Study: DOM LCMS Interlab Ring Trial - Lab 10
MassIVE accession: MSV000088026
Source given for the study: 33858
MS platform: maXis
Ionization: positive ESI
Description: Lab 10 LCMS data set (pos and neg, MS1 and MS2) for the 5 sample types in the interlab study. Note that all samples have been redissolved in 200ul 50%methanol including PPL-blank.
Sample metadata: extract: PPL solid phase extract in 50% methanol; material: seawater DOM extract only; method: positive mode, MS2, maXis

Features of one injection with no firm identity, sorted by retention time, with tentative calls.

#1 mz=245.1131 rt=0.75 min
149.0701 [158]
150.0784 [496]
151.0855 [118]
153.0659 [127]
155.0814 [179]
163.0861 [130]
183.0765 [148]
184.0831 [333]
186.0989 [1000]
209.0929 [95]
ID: [M+H]+ of C10H16N2O5, probably Palythine, COC1=C(NCC(=O)O)CC(O)(CO)CC1=N.
Possible structures for C10H16N2O5 [M+H]+ (probability): Palythine, COC1=C(NCC(=O)O)CC(O)(CO)CC1=N, p=79% | none of these, p=21%
Fragment ions: 184.0831 = C8H12N2O3+• | 183.0765 = C8H11N2O3+ (loss of C2H6O2) | 163.0861 = C9H11N2O+ (loss of CH6O4) | 155.0814 = C7H11N2O2+ (loss of C3H6O3) | 153.0659 = C7H9N2O2+ (loss of C3H8O3) | 151.0855 = C8H11N2O+ (loss of C2H6O4) | 150.0784 = C8H10N2O+• | 149.0701 = C8H9N2O+ (loss of C2H8O4)

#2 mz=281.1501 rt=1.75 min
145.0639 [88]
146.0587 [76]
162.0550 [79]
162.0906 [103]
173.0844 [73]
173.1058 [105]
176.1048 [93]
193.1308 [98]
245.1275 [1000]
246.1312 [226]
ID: Losses from the precursor: 2 H2O to 245.1275. Formula candidates: C14H21N2O4+, score 0.77. The first would be C14H20N2O4 as [M+H]+. Under C14H21N2O4+: main product ions: 245.1275 C14H17N2O2+, 173.1058 C11H13N2+, 162.0906 C10H12NO+, 162.0550 C9H8NO2+, 146.0587 C9H8NO+, 145.0639 C10H9O+.

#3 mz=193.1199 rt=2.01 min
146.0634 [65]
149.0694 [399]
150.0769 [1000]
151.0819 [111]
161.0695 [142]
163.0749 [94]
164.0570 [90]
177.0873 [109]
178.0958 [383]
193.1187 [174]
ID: Likely formula C8H12N6 ([M+H]+, ion C8H13N6+).
Fragment ions: 193.1187 = precursor | 178.0958 = C7H10N6+• | 177.0873 = C7H9N6+ (loss of CH4) | 161.0695 = C7H7N5+• | 150.0769 = C6H8N5+ (loss of C2H5N) | 149.0694 = C6H7N5+•

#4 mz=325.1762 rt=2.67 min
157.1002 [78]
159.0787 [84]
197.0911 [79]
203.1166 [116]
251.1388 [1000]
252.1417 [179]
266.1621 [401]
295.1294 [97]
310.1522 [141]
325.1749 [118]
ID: Probably not a sample metabolite as such: calcium adduct ion, CaC10H29N4O5+.

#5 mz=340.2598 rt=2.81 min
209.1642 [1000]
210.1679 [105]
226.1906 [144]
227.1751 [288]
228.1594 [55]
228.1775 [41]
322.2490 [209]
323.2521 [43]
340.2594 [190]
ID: [M+H]+ of C18H33N3O3; best candidate, uncertain: O=C1CCCCCNC(=O)CCCCCNC(=O)CCCCCN1.
Possible structures for C18H33N3O3 [M+H]+ (probability): O=C1CCCCCNC(=O)CCCCCNC(=O)CCCCCN1, p=63% | none of these, p=37%
Fragment ions: 340.2594 = precursor | 322.2490 = C18H32N3O2+ (loss of H2O) | 228.1594 = C12H22NO3+ | 227.1751 = C12H23N2O2+ | 226.1906 = C12H24N3O+ | 209.1642 = C12H21N2O+

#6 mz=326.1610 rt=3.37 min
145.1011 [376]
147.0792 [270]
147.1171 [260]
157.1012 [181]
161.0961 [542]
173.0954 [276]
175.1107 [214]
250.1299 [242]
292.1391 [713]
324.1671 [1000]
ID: Likely metal adduct ion.

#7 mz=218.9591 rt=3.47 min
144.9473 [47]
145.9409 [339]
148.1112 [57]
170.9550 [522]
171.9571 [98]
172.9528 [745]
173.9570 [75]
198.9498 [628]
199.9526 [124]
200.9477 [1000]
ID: Likely inorganic or metal-containing ion.

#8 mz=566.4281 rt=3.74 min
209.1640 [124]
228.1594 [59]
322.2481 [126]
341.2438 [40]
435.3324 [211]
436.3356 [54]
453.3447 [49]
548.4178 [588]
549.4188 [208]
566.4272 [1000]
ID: Likely formula C30H55N5O5 ([M+H]+, ion C30H56N5O5+).
Possible structures for C30H55N5O5 [M+H]+ (probability): O=C1CCCCCNC(=O)CCCCCNC(=O)CCCCCNC(=O)CCCCCNC(=O)CCCCCN1, p=45% | none of these, p=55%
Fragment ions: 566.4272 = precursor | 548.4178 = C30H54N5O4+ (loss of H2O) | 435.3324 = C24H43N4O3+ | 341.2438 = C18H33N2O4+ | 322.2481 = C18H32N3O2+ | 228.1594 = C12H22NO3+ | 209.1640 = C12H21N2O+

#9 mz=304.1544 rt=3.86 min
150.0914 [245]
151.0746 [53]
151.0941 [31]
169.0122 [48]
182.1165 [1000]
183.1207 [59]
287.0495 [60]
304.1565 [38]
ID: [M+H]+ of C17H21NO4, probably Cocaine, COC(=O)C1C(OC(=O)c2ccccc2)CC2CCC1N2C.
Possible structures for C17H21NO4 [M+H]+ (probability): Cocaine, COC(=O)C1C(OC(=O)c2ccccc2)CC2CCC1N2C, p=76% | COC(=O)C1(OC(=O)c2ccccc2)CC2CCC(C1)N2C, p=4% | none of these, p=20%
Fragment ions: 304.1565 = precursor | 182.1165 = C10H16NO2+ from *C1CC2CCC(C1C(=O)OC)N2C | 151.0746 = C9H11O2+ | 150.0914 = C9H12NO+

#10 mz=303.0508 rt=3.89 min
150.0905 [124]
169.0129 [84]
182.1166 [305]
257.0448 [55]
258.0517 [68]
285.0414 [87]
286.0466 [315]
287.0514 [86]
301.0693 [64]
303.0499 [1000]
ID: Tentative composition C15H11O7+.

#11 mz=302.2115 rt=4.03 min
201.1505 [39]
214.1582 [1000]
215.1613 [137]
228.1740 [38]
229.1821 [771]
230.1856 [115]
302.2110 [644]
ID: Tentative composition C19H28NO2+.
Fragment ions: 302.2110 = precursor | 229.1821 = C16H23N+• | 214.1582 = C15H20N+ (loss of C4H8O2)

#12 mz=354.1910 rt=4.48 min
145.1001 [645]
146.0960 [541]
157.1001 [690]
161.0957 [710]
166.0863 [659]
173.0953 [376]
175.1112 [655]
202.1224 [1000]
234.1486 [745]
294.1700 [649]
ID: Likely formula C18H27NO6 ([M+H]+, ion C18H28NO6+). This scan alone may not settle the call.
Fragment ions: 294.1700 = C16H24NO4+ (loss of C2H4O2) | 234.1486 = C14H20NO2+ | 202.1224 = C13H16NO+ | 175.1112 = C12H15O+ | 173.0953 = C12H13O+ | 166.0863 = C9H12NO2+ | 161.0957 = C11H13O+ | 157.1001 = C12H13+ | 146.0960 = C10H12N+ | 145.1001 = C11H13+

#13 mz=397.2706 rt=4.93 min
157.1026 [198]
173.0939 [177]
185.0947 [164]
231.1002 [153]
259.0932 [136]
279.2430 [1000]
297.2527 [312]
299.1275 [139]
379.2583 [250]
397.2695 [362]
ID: Losses from the precursor: H2O to 379.2583.

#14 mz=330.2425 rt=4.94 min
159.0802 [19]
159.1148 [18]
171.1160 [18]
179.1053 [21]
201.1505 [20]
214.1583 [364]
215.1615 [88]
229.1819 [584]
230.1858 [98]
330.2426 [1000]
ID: Tentative composition C21H32NO2+. This scan alone may not settle the call.
Fragment ions: 330.2426 = precursor | 229.1819 = C16H23N+• | 214.1583 = C15H20N+

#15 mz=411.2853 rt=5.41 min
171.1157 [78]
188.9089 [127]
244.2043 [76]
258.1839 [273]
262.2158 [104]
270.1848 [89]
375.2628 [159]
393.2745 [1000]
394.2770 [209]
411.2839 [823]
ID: Tentative composition C22H39N2O5+.
Fragment ions: 411.2839 = precursor | 393.2745 = C22H37N2O4+ (loss of H2O) | 375.2628 = C22H35N2O3+ (loss of 2 H2O) | 262.2158 = C17H28NO+ | 244.2043 = C17H26N+ | 171.1157 = C13H15+
